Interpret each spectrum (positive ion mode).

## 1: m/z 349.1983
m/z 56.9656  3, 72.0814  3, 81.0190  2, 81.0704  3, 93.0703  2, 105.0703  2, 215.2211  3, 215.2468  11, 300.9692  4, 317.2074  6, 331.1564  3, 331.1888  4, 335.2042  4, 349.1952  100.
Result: Neutral losses: H2O to 331.1888. Small ions: 105.0703 C8H9+, 93.0703 C7H9+, 81.0704 C6H9+, 72.0814 C4H10N+. The spectrum may be mixed. It comes off at 7.0 min. CE 40.

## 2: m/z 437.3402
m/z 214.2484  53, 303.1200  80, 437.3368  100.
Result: Tentative composition C28H46NaO2+. Another ion of the same compound would help confirm this. The spectrum may be mixed. It comes off at 7.0 min. CE 40.

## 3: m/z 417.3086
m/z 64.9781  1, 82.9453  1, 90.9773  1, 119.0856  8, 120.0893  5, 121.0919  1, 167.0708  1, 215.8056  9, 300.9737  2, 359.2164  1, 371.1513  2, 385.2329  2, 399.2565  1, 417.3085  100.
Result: Small ions: 119.0856 C9H11+. It comes off at 7.0 min. CE 40.

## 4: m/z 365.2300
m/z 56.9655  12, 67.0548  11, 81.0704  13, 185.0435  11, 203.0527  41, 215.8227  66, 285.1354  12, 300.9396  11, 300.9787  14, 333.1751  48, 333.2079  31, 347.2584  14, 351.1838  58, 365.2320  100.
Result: Small ions: 81.0704 C6H9+, 67.0548 C5H7+. The spectrum may be mixed. It comes off at 7.0 min. CE 40.

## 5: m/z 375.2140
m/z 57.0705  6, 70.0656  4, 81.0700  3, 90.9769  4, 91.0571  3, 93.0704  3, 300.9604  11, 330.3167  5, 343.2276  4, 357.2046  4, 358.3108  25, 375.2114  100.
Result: Small ions: 93.0704 C7H9+, 81.0700 C6H9+, 70.0656 C4H8N+, 57.0705 C4H9+. The spectrum may be mixed. It comes off at 7.0 min. CE 40.

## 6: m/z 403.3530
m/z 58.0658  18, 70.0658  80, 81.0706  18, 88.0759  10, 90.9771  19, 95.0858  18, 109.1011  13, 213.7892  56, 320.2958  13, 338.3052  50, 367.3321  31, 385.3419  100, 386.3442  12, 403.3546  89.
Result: Neutral losses: 2 H2O to 367.3321. Small ions: 109.1011 C8H13+, 95.0858 C7H11+, 88.0759 C4H10NO+, 81.0706 C6H9+, 70.0658 C4H8N+, 58.0658 C3H8N+. Possible markers: 70.0658 (proline immonium). The spectrum may be mixed. It comes off at 7.1 min. CE 40.

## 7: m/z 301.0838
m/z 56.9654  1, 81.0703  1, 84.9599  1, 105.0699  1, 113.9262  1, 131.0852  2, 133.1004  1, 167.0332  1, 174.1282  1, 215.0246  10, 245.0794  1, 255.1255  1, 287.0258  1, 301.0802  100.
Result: Small ions: 105.0699 C8H9+, 81.0703 C6H9+. The spectrum may be mixed. It comes off at 7.1 min. CE 40.

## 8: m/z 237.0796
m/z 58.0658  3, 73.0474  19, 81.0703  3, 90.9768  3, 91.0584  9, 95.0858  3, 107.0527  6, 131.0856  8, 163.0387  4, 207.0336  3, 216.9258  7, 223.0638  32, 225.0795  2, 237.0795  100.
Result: Likely siloxane background ion. The spectrum may be mixed. It comes off at 7.1 min. CE 40.

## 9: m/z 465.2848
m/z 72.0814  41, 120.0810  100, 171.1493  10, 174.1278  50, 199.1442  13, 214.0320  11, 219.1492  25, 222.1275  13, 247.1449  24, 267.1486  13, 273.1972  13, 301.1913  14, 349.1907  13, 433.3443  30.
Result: Small ions: 174.1278 C12H16N+, 120.0810 C8H10N+, 72.0814 C4H10N+. Possible markers: 120.0810 (phenylalanine immonium). It comes off at 7.1 min. CE 40.

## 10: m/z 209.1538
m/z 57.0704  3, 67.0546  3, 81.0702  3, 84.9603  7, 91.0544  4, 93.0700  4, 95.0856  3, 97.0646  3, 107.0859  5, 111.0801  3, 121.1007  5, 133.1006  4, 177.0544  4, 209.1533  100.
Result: Composition C13H21O2+; not identified further. The spectrum may be mixed. It comes off at 7.2 min. CE 40.
Peak formulas, by exact mass: 57.0704 = C4H9+; 67.0546 = C5H7+; 81.0702 = C6H9+; 91.0544 = C7H7+; 93.0700 = C7H9+; 95.0856 = C7H11+; 97.0646 = C6H9O+; 107.0859 = C8H11+; 111.0801 = C7H11O+ loss of C6H10O; 121.1007 = C9H13+ loss of C4H8O2; 133.1006 = C10H13+ loss of C3H8O2; 209.1533 = precursor

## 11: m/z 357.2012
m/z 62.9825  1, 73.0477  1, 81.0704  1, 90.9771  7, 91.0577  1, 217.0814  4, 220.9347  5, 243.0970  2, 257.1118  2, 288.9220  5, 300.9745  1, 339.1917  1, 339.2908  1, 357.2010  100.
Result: Neutral losses: H2O to 339.1917. Small ions: 81.0704 C6H9+. It comes off at 7.2 min. CE 40.

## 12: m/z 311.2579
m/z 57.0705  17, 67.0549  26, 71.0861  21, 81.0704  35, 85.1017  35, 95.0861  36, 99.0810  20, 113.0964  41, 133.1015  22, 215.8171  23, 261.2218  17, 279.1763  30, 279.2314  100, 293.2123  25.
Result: Composition C19H35O3+; not identified further. The spectrum may be mixed. It comes off at 7.2 min. CE 40.
Peak formulas, by exact mass: 57.0705 = C4H9+; 67.0549 = C5H7+; 71.0861 = C5H11+; 81.0704 = C6H9+; 85.1017 = C6H13+; 95.0861 = C7H11+; 99.0810 = C6H11O+; 113.0964 = C7H13O+; 133.1015 = C10H13+; 261.2218 = C18H29O+ loss of CH6O2

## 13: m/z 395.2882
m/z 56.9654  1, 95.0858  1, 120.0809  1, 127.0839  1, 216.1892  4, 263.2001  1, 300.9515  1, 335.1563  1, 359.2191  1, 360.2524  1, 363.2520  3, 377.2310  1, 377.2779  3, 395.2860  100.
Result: Neutral losses: H2O to 377.2779, H2O + NH3 to 360.2524. Small ions: 120.0809 C8H10N+, 95.0858 C7H11+. It comes off at 7.2 min. CE 40.

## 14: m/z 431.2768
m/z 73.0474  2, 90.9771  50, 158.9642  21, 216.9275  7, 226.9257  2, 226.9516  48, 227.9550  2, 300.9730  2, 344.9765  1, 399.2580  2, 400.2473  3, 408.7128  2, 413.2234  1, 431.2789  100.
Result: Tentative composition C24H40NaO5+. Another ion of the same compound would help confirm this. Some main peaks are unassigned, so the spectrum may be mixed. It comes off at 7.2 min. CE 40.

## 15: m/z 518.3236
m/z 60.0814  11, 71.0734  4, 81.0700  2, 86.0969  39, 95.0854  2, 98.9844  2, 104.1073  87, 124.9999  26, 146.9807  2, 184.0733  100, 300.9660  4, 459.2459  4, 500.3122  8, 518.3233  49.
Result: C26H49NO7P+; most likely C26H48NO7P as [M+H]+. No structure assigned. Likely class: Glycerophospholipids. It comes off at 7.2 min. CE 40.
Peak formulas, by exact mass: 60.0814 = C3H10N+; 86.0969 = C5H12N+; 104.1073 = C5H14NO+; 124.9999 = C2H6O4P+; 184.0733 = C5H15NO4P+; 518.3233 = precursor

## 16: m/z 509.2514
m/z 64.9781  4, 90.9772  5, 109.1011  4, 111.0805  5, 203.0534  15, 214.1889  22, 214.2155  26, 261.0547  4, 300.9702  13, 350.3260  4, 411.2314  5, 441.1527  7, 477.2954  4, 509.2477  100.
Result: Small ions: 111.0805 C7H11O+, 109.1011 C8H13+. The spectrum may be mixed. It comes off at 7.3 min. CE 40.

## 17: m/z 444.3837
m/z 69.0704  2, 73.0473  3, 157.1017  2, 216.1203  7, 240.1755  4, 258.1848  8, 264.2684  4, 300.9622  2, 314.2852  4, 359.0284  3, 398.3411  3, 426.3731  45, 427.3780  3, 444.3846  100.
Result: Tentative composition C29H50NO2+. It comes off at 7.3 min. CE 40.
Peak formulas, by exact mass: 69.0704 = C5H9+; 157.1017 = C12H13+; 240.1755 = C17H22N+; 264.2684 = C18H34N+; 314.2852 = C22H36N+; 426.3731 = C29H48NO+ loss of H2O; 444.3846 = precursor

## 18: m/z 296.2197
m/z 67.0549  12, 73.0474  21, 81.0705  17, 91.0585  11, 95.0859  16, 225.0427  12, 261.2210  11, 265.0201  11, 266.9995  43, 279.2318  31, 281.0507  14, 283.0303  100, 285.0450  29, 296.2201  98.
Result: Small ions: 95.0859 C7H11+, 81.0705 C6H9+, 67.0549 C5H7+. It comes off at 7.3 min. CE 40.

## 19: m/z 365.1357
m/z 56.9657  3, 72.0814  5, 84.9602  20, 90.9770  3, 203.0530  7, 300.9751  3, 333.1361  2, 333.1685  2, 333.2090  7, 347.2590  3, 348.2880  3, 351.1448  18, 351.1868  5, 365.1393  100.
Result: Small ions: 72.0814 C4H10N+. The spectrum may be mixed. It comes off at 7.3 min. CE 40.

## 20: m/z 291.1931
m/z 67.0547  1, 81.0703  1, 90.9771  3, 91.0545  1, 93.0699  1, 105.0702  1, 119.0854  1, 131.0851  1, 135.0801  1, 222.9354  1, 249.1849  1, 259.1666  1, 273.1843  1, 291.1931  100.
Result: Neutral losses: H2O to 273.1843, CH4O to 259.1666. Small ions: 93.0699 C7H9+, 91.0545 C7H7+, 81.0703 C6H9+, 67.0547 C5H7+. Possible markers: 91.0545 (benzyl or tropylium). It comes off at 7.4 min. CE 40.

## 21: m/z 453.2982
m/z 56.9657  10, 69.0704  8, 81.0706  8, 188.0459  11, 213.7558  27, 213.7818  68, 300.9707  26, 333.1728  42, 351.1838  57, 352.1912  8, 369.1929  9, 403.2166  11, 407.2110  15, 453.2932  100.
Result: Small ions: 81.0706 C6H9+, 69.0704 C5H9+. The spectrum may be mixed. It comes off at 7.4 min. CE 40.

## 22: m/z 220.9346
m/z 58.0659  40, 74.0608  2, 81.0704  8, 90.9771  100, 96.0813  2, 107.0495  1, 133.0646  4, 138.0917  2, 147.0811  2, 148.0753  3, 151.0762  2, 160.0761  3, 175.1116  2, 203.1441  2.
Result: Unassigned. The spectrum may be mixed. It comes off at 7.4 min. CE 40.

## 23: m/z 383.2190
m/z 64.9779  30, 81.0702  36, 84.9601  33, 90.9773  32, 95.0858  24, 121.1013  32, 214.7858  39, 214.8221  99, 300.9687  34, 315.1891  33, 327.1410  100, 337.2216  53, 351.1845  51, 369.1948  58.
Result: Small ions: 121.1013 C9H13+, 95.0858 C7H11+, 81.0702 C6H9+. The spectrum may be mixed. It comes off at 7.4 min. CE 40.

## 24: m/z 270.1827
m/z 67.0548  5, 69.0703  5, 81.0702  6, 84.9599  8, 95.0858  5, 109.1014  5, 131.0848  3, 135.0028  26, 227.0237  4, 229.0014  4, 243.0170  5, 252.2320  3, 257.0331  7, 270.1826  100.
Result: Composition C16H25NNaO+; not identified further. Another ion of the same compound would help confirm this. It comes off at 7.5 min. CE 40.

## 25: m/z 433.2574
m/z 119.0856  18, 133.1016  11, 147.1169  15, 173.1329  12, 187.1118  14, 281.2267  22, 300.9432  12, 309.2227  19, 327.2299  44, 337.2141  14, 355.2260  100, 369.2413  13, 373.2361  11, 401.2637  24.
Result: Tentative composition C25H37O6+. It comes off at 7.5 min. CE 40.

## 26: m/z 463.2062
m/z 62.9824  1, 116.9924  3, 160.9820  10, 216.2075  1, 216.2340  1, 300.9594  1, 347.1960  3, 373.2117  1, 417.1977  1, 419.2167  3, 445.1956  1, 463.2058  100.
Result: Neutral losses: CO2 to 419.2167. It comes off at 7.5 min. CE 40.

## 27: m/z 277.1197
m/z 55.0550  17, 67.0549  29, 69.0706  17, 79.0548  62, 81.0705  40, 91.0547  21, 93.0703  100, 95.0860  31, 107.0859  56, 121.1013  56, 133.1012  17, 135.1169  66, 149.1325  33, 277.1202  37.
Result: Ranked ion formulas (unconfirmed): C12H22O5P+, score 0.73; C17H18NaO2+, score 0.12. Top candidate: [M+H]+ of C12H21O5P. If C12H22O5P+: peaks explained: 149.1325 C11H17+, 135.1169 C10H15+, 133.1012 C10H13+, 121.1013 C9H13+, 107.0859 C8H11+, 95.0860 C7H11+, 93.0703 C7H9+, 91.0547 C7H7+, 81.0705 C6H9+, 79.0548 C6H7+, 69.0706 C5H9+, 67.0549 C5H7+, 55.0550 C4H7+. The spectrum may be mixed. It comes off at 7.5 min. CE 40.

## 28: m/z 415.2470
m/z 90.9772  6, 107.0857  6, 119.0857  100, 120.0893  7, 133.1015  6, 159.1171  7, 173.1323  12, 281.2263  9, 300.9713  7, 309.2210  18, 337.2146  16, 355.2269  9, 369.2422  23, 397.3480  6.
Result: Neutral losses: CH2O2 to 369.2422. Ranked ion formulas (unconfirmed): C25H35O5+, score 0.60. If C25H35O5+: fragment formulas: 369.2422 C24H33O3+, 355.2269 C23H31O3+, 309.2210 C22H29O+, 281.2263 C21H29+, 173.1323 C13H17+, 159.1171 C12H15+, 133.1015 C10H13+, 119.0857 C9H11+, 107.0857 C8H11+. It comes off at 7.5 min. CE 40.

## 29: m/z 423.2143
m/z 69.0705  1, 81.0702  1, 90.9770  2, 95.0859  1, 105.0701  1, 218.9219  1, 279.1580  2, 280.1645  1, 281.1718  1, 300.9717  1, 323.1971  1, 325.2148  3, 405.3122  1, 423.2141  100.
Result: Tentative composition C24H32NaO5+. It comes off at 7.5 min. CE 40.
Peak formulas, by exact mass: 69.0705 = C5H9+; 81.0702 = C6H9+; 95.0859 = C7H11+; 105.0701 = C8H9+; 279.1580 = C14H24NaO4+; 325.2148 = C20H30NaO2+ loss of C4H2O3; 423.2141 = precursor

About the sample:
Organism: Triticum aestivum
Mass spectrometer: Thermo Q Exactive HF-X Orbitrap
This injection: extract: 80% methanol; method: positive polarity, C18; material: grain; strain: Zhoumai 22; cultivar: ZM22; chromatography: Reversed phase; Thermo Hypersil GOLD C18 (100 x 2.1mm, 1.9um)
Title: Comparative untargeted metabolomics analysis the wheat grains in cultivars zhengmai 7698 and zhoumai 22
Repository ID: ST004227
